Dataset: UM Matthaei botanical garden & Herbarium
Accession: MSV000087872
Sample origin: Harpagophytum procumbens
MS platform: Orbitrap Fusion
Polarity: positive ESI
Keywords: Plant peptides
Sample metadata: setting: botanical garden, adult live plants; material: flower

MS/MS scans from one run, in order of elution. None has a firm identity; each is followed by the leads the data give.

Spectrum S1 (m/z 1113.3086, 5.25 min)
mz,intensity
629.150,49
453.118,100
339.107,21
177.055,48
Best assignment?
Best ion formula, uncertain: C52H57O27+.
Annotated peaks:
- 177.055: C10H9O3+
- 339.107: C16H19O8+
- 453.118: C24H21O9+
- 629.150: C30H29O15+

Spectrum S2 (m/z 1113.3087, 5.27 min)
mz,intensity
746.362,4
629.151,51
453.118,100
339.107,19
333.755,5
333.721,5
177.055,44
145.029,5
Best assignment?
Best ion formula, uncertain: C52H57O27+.
Annotated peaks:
- 145.029: C9H5O2+
- 177.055: C10H9O3+
- 339.107: C16H19O8+
- 453.118: C24H21O9+
- 629.151: C30H29O15+

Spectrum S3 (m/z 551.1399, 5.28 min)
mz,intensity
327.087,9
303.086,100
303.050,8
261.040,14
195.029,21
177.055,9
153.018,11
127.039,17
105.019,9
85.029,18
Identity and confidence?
Ion C25H27O14+, likely [M+H]+ of C25H26O14; structure open. This scan alone may not settle the call.
Annotated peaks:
- 85.029: C4H5O2+
- 105.019: C3H5O4+
- 127.039: C6H7O3+
- 153.018: C7H5O4+
- 177.055: C10H9O3+
- 195.029: C9H7O5+
- 261.040: C13H9O6+
- 303.050: C15H11O7+
- 303.086: C16H15O6+
- 327.087: C18H15O6+

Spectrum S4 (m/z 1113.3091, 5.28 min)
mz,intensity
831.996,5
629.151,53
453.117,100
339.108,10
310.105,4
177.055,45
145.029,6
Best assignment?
Best ion formula, uncertain: C52H57O27+.
Annotated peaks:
- 145.029: C9H5O2+
- 177.055: C10H9O3+
- 339.108: C16H19O8+
- 453.117: C24H21O9+
- 629.151: C30H29O15+

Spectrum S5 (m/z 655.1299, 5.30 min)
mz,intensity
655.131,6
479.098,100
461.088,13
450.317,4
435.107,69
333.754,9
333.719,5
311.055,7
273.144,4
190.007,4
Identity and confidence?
Best ion formula, uncertain: C31H27O16+.
Annotated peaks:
- 311.055: C17H11O6+
- 435.107: C24H19O8+
- 461.088: C25H17O9+
- 479.098: C25H19O10+
- 655.131: C31H27O16+ (precursor)

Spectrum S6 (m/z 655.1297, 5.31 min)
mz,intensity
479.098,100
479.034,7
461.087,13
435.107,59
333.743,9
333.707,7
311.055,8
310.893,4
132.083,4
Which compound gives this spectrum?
Best ion formula, uncertain: C31H27O16+.
Annotated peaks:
- 311.055: C17H11O6+
- 435.107: C24H19O8+
- 461.087: C25H17O9+
- 479.098: C25H19O10+

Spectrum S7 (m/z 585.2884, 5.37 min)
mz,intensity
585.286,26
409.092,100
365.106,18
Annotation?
The ion is C27H46NaO12+. This scan alone may not settle the call. Much of the strong signal is not assigned to this ion.

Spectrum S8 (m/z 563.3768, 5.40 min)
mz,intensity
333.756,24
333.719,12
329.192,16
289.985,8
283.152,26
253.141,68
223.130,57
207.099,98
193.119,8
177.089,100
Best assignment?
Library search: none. Ranked ion formulas (unconfirmed): C27H56NaO10+, score 0.58. If right, neutral C27H56O10, [M+Na]+.

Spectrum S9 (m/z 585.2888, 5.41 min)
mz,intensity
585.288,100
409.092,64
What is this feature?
Best ion formula, uncertain: C29H45O12+. This scan alone may not settle the call.

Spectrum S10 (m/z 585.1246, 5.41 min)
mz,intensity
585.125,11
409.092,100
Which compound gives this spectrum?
Best ion formula, uncertain: C26H26NaO14+. This ion alone may not settle the call.

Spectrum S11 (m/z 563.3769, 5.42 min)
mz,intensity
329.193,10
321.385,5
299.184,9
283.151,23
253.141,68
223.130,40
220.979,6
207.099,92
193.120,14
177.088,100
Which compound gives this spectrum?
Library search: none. Ranked ion formulas (unconfirmed): C27H56NaO10+, score 0.57. If right, neutral C27H56O10, [M+Na]+. If C27H56NaO10+: assigned ions: 329.193 C15H30NaO6+, 299.184 C14H28NaO5+.

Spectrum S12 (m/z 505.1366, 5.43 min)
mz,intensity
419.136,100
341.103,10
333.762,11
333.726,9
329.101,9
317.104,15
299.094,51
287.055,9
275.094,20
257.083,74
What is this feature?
Best ion formula, uncertain: C24H25O12+. This scan alone may not settle the call.

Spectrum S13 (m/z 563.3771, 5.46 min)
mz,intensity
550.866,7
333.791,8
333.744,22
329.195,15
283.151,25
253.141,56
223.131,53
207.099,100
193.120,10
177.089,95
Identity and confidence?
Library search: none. Ranked ion formulas (unconfirmed): C27H56NaO10+, score 0.58. If right, neutral C27H56O10, [M+Na]+.

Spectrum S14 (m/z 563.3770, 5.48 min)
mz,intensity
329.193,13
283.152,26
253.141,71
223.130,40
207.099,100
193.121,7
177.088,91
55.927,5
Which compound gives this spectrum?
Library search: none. Ranked ion formulas (unconfirmed): C27H56NaO10+, score 0.52. If right, neutral C27H56O10, [M+Na]+.

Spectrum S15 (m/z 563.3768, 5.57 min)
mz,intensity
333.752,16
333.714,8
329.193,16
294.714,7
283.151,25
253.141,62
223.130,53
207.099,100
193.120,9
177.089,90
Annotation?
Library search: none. Ranked ion formulas (unconfirmed): C27H56NaO10+, score 0.35.

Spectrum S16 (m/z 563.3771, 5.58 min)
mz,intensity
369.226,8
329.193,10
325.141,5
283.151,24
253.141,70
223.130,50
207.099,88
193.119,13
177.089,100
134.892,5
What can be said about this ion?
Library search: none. Ranked ion formulas (unconfirmed): C27H56NaO10+, score 0.56. If right, neutral C27H56O10, [M+Na]+.

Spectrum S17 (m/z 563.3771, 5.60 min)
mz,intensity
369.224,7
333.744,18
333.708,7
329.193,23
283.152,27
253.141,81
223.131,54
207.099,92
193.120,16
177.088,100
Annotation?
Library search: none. Ranked ion formulas (unconfirmed): C27H56NaO10+, score 0.57. If right, neutral C27H56O10, [M+Na]+.

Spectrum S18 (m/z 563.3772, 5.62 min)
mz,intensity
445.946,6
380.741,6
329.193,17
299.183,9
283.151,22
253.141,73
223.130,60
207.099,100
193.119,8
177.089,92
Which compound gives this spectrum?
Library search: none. Ranked ion formulas (unconfirmed): C27H56NaO10+, score 0.58. If right, neutral C27H56O10, [M+Na]+. If C27H56NaO10+: fragments: 329.193 C15H30NaO6+, 299.183 C14H28NaO5+.

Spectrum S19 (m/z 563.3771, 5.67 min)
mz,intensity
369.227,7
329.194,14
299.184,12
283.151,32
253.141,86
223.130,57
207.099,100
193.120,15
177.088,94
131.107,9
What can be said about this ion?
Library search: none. Ranked ion formulas (unconfirmed): C27H56NaO10+, score 0.52. If right, neutral C27H56O10, [M+Na]+. If C27H56NaO10+: fragment formulas: 329.194 C15H30NaO6+, 299.184 C14H28NaO5+, 131.107 C7H15O2+.

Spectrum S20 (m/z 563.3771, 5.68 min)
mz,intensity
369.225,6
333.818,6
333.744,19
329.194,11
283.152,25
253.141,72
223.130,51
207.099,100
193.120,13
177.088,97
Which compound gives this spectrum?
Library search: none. Ranked ion formulas (unconfirmed): C27H56NaO10+, score 0.40.

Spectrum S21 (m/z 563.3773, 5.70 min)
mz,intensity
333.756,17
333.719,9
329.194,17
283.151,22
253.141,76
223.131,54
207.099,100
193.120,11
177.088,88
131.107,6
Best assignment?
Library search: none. Ranked ion formulas (unconfirmed): C27H56NaO10+, score 0.54. If right, neutral C27H56O10, [M+Na]+. If C27H56NaO10+: fragment formulas: 329.194 C15H30NaO6+, 131.107 C7H15O2+.

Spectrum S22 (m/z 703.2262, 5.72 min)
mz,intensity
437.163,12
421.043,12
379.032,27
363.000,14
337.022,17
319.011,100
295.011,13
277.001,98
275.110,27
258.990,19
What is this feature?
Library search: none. Ranked ion formulas (unconfirmed): C31H43O16S+, score 0.09.

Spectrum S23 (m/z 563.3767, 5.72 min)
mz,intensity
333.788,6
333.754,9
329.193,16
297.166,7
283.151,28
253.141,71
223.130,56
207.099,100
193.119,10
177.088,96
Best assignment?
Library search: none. Ranked ion formulas (unconfirmed): C27H56NaO10+, score 0.48.

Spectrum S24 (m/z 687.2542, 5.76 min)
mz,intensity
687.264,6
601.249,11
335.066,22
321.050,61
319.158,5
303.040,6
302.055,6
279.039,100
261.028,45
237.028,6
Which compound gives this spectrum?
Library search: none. Ranked ion formulas (unconfirmed): C28H49O15P2+, score 0.16.

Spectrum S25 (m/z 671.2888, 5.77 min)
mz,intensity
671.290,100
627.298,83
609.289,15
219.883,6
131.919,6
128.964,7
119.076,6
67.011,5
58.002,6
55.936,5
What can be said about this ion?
Best ion formula, uncertain: C30H48NaO15+.
Annotated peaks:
- 609.289: C29H46NaO12+
- 627.298: C29H48NaO13+
- 671.290: C30H48NaO15+ (precursor)

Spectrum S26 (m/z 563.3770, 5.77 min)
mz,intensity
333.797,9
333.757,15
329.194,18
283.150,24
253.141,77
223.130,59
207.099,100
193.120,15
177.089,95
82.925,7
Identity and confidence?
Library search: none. Ranked ion formulas (unconfirmed): C27H56NaO10+, score 0.57. If right, neutral C27H56O10, [M+Na]+.

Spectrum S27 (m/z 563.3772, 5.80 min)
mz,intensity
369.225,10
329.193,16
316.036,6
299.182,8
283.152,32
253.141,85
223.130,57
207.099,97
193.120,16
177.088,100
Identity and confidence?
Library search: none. Ranked ion formulas (unconfirmed): C27H56NaO10+, score 0.49.

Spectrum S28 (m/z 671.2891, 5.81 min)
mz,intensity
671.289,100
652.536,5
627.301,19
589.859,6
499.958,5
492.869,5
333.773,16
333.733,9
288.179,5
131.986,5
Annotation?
The ion is C30H48NaO15+. This scan alone may not settle the call.

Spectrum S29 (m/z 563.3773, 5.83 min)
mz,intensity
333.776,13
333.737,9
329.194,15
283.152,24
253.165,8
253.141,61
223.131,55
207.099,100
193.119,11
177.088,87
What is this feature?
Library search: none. Ranked ion formulas (unconfirmed): C27H56NaO10+, score 0.53. If right, neutral C27H56O10, [M+Na]+. If C27H56NaO10+: fragment formulas: 329.194 C15H30NaO6+, 253.165 C11H25O6+.

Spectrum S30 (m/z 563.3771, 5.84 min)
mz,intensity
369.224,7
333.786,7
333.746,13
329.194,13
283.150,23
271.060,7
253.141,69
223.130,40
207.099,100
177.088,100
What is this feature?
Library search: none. Ranked ion formulas (unconfirmed): C27H56NaO10+, score 0.54. If right, neutral C27H56O10, [M+Na]+.

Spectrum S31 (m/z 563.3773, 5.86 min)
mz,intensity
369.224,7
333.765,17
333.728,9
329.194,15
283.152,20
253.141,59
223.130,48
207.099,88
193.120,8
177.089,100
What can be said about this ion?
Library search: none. Ranked ion formulas (unconfirmed): C27H56NaO10+, score 0.20.

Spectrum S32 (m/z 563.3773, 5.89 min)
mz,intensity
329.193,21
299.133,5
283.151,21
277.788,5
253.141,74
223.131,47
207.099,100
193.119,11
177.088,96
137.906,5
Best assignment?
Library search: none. Ranked ion formulas (unconfirmed): C27H56NaO10+, score 0.49.

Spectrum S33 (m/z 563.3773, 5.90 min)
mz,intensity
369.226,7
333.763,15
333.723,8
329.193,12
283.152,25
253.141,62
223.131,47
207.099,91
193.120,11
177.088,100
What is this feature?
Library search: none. Ranked ion formulas (unconfirmed): C27H56NaO10+, score 0.43.

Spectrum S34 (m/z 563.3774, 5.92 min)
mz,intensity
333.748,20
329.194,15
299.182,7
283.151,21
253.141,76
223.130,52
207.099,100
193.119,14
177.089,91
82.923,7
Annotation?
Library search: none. Ranked ion formulas (unconfirmed): C27H56NaO10+, score 0.50.
